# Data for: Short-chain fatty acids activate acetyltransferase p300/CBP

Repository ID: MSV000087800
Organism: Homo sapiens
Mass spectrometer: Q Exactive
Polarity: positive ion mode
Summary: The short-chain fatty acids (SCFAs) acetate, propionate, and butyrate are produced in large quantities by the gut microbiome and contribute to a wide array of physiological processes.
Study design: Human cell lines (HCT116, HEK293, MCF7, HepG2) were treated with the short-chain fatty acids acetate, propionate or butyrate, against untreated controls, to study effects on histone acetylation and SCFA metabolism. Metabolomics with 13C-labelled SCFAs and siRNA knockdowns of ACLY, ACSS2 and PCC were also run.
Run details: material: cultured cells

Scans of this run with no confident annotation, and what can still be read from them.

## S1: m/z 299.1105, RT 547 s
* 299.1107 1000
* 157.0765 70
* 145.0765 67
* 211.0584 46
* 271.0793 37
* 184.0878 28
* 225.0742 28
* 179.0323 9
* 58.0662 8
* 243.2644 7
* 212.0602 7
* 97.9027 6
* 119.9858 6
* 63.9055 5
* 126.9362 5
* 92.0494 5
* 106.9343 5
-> Ion formula probably C12H20NaO7+.

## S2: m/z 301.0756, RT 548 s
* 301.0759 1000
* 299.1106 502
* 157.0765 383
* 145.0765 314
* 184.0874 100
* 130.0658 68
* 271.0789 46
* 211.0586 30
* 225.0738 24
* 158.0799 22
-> Ion formula probably C18H15NaOP+. Another ion of the same compound would help confirm this.

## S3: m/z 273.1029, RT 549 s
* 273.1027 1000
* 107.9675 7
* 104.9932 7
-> Ion formula C18H13N2O+; adduct and structure open. This scan alone may not settle the call.

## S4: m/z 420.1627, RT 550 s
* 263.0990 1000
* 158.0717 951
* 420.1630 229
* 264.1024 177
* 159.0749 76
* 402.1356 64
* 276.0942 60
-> Fragments with one fitting formula: 158.0717 C9H8N3+. Formula candidates: C17H30N3O5S2+ (86% of fragment height); C20H27ClN5OS+ (86% of fragment height). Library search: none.

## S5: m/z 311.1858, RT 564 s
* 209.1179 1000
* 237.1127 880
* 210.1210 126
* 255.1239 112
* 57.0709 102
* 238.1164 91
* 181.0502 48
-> C17H27O5+; most likely C17H26O5 as [M+H]+. No structure assigned.
Peak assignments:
- 57.0709 C4H9+
- 181.0502 C9H9O4+
- 209.1179 C12H17O3+
- 237.1127 C13H17O4+ (C4H10O lost)
- 255.1239 C13H19O5+ (C4H8 lost)

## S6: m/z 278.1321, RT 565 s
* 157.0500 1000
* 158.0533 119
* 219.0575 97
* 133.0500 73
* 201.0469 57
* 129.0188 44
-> Likely Triethyl citrate, CCOC(=O)CC(O)(CC(=O)OCC)C(=O)OCC (C12H20O7, [M+H]+). Class: Carboxylic acids and derivatives. What was isolated is the M+1 isotope of that ion.

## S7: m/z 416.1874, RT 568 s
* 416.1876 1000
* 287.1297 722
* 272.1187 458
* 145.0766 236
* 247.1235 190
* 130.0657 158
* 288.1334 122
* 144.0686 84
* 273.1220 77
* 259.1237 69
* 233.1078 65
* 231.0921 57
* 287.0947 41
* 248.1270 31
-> Fragments with one fitting formula: 145.0766 C9H9N2+, 130.0657 C9H8N+. Possible markers: 130.0657 (indole methylene). No formula scored well. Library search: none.

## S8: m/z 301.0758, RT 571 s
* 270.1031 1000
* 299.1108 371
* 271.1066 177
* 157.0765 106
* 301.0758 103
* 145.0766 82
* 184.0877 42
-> Ion formula probably C18H15NaOP+. Another ion of the same compound would help confirm this.
